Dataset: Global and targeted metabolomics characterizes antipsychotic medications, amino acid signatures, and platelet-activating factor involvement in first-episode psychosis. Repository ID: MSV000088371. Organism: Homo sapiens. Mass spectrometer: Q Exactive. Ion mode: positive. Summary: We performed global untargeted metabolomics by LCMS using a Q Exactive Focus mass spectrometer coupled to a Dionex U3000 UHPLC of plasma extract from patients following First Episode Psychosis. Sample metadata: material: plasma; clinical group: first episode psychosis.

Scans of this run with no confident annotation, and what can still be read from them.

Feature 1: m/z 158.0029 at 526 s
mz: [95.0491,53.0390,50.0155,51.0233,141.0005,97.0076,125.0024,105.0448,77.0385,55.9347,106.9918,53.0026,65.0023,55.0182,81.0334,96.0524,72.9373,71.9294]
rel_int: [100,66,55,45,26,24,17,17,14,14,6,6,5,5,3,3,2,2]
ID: Formula: undetermined. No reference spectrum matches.

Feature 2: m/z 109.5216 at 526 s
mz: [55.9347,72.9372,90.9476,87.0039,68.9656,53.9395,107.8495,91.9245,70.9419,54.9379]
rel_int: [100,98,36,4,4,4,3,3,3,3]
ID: Reads as inorganic or metal-containing ion. Confidence 0.80.

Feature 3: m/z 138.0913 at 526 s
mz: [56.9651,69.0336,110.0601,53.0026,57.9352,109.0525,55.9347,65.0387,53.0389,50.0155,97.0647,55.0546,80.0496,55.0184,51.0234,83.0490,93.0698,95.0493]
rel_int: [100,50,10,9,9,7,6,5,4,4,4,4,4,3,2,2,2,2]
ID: Peaks explained: 110.0601 C6H8NO+, 69.0336 C4H5O+, 65.0387 C5H5+, 53.0026 C3HO+. The ion is C8H12NO+. Much of the strong signal is not assigned to this ion.

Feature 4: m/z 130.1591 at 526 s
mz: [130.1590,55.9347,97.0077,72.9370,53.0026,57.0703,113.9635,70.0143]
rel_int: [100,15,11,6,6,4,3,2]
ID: Ion formula probably C8H20N+.

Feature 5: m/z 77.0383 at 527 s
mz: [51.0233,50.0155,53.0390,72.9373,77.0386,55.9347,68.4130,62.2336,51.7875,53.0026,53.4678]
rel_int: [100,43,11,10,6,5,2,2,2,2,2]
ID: Ion formula probably C6H5+. Confidence 0.67.
Candidates for C6H6O [M+H-H2O]+, with the chance of each: Phenol, Oc1ccccc1 (0.40) | other (0.60)

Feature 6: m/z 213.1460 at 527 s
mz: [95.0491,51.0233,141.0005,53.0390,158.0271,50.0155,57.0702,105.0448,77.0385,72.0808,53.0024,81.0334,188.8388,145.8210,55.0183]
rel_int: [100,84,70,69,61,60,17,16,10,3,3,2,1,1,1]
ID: By mass alone: 57.0702 C4H9+. Formula: undetermined. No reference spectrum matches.

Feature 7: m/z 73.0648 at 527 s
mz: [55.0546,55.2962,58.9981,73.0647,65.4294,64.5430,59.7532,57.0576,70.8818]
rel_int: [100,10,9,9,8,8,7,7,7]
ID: Losses from the precursor: H2O to 55.0546. Likely formula C4H8O ([M+H]+, ion C4H9O+). Likely class: Organooxygen compounds. Confidence 0.95.
Candidates for C4H8O [M+H]+, with the chance of each: Butanone, CCC(C)=O (0.24) | 2-methylpropanal, CC(C)C=O (0.09) | 3-Buten-1-ol, C=CCCO (0.07) | Cyclobutanol, OC1CCC1 (0.05) | other (0.55)

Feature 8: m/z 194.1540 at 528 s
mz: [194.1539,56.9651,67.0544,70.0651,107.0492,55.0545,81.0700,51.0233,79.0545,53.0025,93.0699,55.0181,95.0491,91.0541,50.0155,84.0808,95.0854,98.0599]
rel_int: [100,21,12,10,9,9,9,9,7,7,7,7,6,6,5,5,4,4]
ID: Peaks explained: 70.0651 C4H8N+, 67.0544 C5H7+. Ion formula probably C12H20NO+. Confidence 0.75.
